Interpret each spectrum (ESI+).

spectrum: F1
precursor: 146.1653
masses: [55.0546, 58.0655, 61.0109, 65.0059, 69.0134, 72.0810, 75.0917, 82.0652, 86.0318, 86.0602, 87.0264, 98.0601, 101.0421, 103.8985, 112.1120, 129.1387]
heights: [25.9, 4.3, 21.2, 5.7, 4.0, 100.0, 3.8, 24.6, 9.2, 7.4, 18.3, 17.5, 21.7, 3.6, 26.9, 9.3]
spermidine, NCCCCNCCCN or a close isomer (C7H19N3, [M+H]+). The spectrum may be mixed. Eluted at 7.4 min. Collision energy 30.

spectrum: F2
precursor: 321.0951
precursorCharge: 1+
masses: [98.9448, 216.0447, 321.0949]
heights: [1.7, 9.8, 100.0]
The ion is C11H22KO8+. Another ion of the same compound would help confirm this. Eluted at 7.3 min. Collision energy 30.

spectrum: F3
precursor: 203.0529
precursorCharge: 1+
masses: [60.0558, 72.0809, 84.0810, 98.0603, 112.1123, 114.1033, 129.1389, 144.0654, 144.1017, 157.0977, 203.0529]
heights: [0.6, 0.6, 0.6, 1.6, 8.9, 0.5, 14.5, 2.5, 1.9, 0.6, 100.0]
Ion formula probably C6H12NaO6+. This scan alone may not settle the call. Eluted at 7.3 min. Collision energy 30.

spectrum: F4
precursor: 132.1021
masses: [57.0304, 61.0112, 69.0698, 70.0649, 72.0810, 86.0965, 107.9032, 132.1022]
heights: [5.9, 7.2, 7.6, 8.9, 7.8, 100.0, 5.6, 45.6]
[M+H]+ of C6H13NO2; a weak lead is Leucine, CC(C)CC(N)C(=O)O or something close to it. Likely class: Carboxylic acids and derivatives. Eluted at 7.2 min. Collision energy 30.
Structure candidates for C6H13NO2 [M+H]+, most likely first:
Leucine, CC(C)CC(N)C(=O)O (0.54)
Isoleucine, CCC(C)C(N)C(=O)O (0.09)
something else (0.37)
Fragment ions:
69.0698 C5H9+ (loss of CH5NO2)
70.0649 C4H8N+ (loss of C2H6O2)
72.0810 C4H10N+ (loss of C2H4O2)
86.0965 C5H12N+ (loss of CH2O2)
132.1022 precursor

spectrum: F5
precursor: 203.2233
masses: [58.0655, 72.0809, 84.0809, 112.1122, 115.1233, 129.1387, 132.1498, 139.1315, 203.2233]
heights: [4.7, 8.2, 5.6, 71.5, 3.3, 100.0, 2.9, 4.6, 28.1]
Ion C10H27N4+, likely [M+H]+ of C10H26N4; structure open. Likely class: Organonitrogen compounds. Eluted at 7.2 min. Collision energy 30.
Structure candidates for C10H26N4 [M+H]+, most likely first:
Spermine, NCCCNCCCCNCCCN (0.30)
something else (0.70)
Fragment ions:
58.0655 C3H8N+
72.0809 C4H10N+
84.0809 C5H10N+
129.1387 C7H17N2+ (loss of C3H10N2)
203.2233 precursor

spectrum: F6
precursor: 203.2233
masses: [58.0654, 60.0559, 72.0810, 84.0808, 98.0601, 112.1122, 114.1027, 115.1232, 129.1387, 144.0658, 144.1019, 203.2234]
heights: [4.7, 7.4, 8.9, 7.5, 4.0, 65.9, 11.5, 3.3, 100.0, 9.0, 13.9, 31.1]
Ion C10H27N4+, likely [M+H]+ of C10H26N4; structure open. Likely class: Organonitrogen compounds. The spectrum may be mixed. Eluted at 7.3 min. Collision energy 30.
Structure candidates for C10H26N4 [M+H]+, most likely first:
Spermine, NCCCNCCCCNCCCN (0.30)
something else (0.70)
Fragment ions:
58.0654 C3H8N+
72.0810 C4H10N+
84.0808 C5H10N+
129.1387 C7H17N2+ (loss of C3H10N2)
203.2234 precursor

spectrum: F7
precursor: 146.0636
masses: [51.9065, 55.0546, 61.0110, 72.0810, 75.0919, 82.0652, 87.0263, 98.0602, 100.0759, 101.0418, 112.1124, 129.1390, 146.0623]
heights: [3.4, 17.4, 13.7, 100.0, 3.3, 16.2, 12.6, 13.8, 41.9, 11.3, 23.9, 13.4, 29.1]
[M+H]+ of C6H11NOS; a weak lead is 5-methylsulfinylpentyl nitrile, C[S+]([O-])CCCCC#N or something close to it. Likely class: Sulfoxides. The spectrum may be mixed. Eluted at 7.3 min. Collision energy 30.
Structure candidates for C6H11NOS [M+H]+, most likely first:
5-methylsulfinylpentyl nitrile, C[S+]([O-])CCCCC#N (0.38)
something else (0.62)
Fragment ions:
55.0546 C4H7+ (loss of C2H5NOS)
61.0110 C2H5S+ (loss of C4H7NO)
72.0810 C4H10N+ (loss of C2H2OS)
82.0652 C5H8N+ (loss of CH4OS)
87.0263 C4H7S+ (loss of C2H5NO)
98.0602 C5H8NO+ (loss of CH4S)
100.0759 C5H10NO+ (loss of CH2S)
101.0418 C5H9S+ (loss of CH3NO)
146.0623 precursor

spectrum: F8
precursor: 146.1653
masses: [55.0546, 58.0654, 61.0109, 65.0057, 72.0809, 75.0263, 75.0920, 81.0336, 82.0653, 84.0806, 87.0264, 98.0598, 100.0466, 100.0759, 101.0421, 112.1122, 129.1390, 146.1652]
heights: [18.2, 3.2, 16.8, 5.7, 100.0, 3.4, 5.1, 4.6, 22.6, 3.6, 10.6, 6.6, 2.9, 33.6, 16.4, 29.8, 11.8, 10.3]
Likely spermidine, NCCCCNCCCN or a close isomer (C7H19N3, [M+H]+). Likely class: Organonitrogen compounds. The spectrum may be mixed. Eluted at 7.3 min. Collision energy 30.
Structure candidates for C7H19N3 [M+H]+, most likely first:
spermidine, NCCCCNCCCN (0.45)
something else (0.55)
Fragment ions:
55.0546 C4H7+ (loss of C3H13N3)
72.0809 C4H10N+ (loss of C3H10N2)
75.0920 C3H11N2+ (loss of C4H9N)
129.1390 C7H17N2+ (loss of NH3)
146.1652 precursor

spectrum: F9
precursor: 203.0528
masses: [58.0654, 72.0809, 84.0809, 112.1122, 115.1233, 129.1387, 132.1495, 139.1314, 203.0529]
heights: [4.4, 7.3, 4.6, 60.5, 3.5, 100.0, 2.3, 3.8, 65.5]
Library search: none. Formula: undetermined. The spectrum may be mixed. Eluted at 7.3 min. Collision energy 30.

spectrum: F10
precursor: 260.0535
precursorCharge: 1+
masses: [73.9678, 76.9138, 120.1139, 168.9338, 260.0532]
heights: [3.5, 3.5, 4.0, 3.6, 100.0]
The ion is C11H11NNaO5+. Another ion of the same compound would help confirm this. Eluted at 7.3 min. Collision energy 30.

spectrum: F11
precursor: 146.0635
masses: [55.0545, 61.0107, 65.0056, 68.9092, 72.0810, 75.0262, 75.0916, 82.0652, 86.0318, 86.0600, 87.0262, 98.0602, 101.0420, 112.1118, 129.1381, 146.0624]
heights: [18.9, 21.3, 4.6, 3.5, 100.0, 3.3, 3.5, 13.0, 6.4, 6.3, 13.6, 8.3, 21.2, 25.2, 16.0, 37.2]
[M+H]+ of C6H11NOS; a weak lead is 5-methylsulfinylpentyl nitrile, C[S+]([O-])CCCCC#N or something close to it. Likely class: Sulfoxides. The spectrum may be mixed. Eluted at 7.4 min. Collision energy 30.
Structure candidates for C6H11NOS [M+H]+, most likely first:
5-methylsulfinylpentyl nitrile, C[S+]([O-])CCCCC#N (0.38)
something else (0.62)
Fragment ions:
55.0545 C4H7+ (loss of C2H5NOS)
61.0107 C2H5S+ (loss of C4H7NO)
65.0056 CH5OS+ (loss of C5H7N)
72.0810 C4H10N+ (loss of C2H2OS)
82.0652 C5H8N+ (loss of CH4OS)
86.0600 C4H8NO+ (loss of C2H4S)
87.0262 C4H7S+ (loss of C2H5NO)
98.0602 C5H8NO+ (loss of CH4S)
101.0420 C5H9S+ (loss of CH3NO)
146.0624 precursor

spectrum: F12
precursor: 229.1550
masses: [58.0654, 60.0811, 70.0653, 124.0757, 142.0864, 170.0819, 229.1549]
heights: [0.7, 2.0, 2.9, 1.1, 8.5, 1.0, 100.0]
[M]+ of C11H21N2O3, probably Tmap, CC(C(=O)N1CCCC1C(=O)[O-])[N+](C)(C)C. Likely class: Carboxylic acids and derivatives. Eluted at 7.3 min. Collision energy 30.
Structure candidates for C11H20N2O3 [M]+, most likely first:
Tmap, CC(C(=O)N1CCCC1C(=O)[O-])[N+](C)(C)C (0.71)
something else (0.29)
Fragment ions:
58.0654 C3H8N+
60.0811 C3H10N+ protonated trimethylamine
70.0653 C4H8N+ pyrrolinium (proline/pyrrolidine immonium)
124.0757 C7H10NO+
142.0864 C7H12NO2+ (loss of C4H9NO)
170.0819 C8H12NO3+ (loss of C3H9N)
229.1549 precursor

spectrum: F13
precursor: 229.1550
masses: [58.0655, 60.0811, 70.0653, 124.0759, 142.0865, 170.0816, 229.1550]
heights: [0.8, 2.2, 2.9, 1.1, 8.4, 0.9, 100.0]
[M]+ of C11H21N2O3, probably Tmap, CC(C(=O)N1CCCC1C(=O)[O-])[N+](C)(C)C. Likely class: Carboxylic acids and derivatives. Eluted at 7.3 min. Collision energy 30.
Structure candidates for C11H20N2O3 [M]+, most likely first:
Tmap, CC(C(=O)N1CCCC1C(=O)[O-])[N+](C)(C)C (0.71)
something else (0.29)
Fragment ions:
58.0655 C3H8N+
60.0811 C3H10N+ protonated trimethylamine
70.0653 C4H8N+ pyrrolinium (proline/pyrrolidine immonium)
124.0759 C7H10NO+
142.0865 C7H12NO2+ (loss of C4H9NO)
170.0816 C8H12NO3+ (loss of C3H9N)
229.1550 precursor

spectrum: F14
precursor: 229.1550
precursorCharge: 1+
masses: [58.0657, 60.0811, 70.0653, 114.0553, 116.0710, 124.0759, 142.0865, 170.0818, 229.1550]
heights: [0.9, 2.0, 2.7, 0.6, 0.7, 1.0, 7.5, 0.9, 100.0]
[M]+ of C11H21N2O3, probably Tmap, CC(C(=O)N1CCCC1C(=O)[O-])[N+](C)(C)C. Likely class: Carboxylic acids and derivatives. Eluted at 7.2 min. Collision energy 30.
Structure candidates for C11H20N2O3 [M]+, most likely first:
Tmap, CC(C(=O)N1CCCC1C(=O)[O-])[N+](C)(C)C (0.71)
something else (0.29)
Fragment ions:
58.0657 C3H8N+
60.0811 C3H10N+ protonated trimethylamine
70.0653 C4H8N+ pyrrolinium (proline/pyrrolidine immonium)
114.0553 C5H8NO2+
116.0710 C5H10NO2+
124.0759 C7H10NO+
142.0865 C7H12NO2+ (loss of C4H9NO)
170.0818 C8H12NO3+ (loss of C3H9N)
229.1550 precursor

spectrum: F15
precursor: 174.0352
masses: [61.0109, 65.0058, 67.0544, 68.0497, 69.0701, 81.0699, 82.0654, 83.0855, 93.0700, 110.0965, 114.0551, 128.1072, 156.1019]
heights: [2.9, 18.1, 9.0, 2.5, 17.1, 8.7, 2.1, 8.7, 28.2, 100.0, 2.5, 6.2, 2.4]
The ion is C5H13KNOS+. Another ion of the same compound would help confirm this. Eluted at 7.3 min. Collision energy 30.

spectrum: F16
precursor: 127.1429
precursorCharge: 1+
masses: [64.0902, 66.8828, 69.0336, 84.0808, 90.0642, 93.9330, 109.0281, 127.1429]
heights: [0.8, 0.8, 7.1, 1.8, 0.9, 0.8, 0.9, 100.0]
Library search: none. Formula: undetermined. Eluted at 7.2 min. Collision energy 30.

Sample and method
Species: Arabidopsis thaliana
Instrument: Thermo Q Exactive HF hybrid Orbitrap
Sample: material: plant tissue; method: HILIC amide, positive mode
Data set: Arabidopsis Nit1 knockout metabolomics
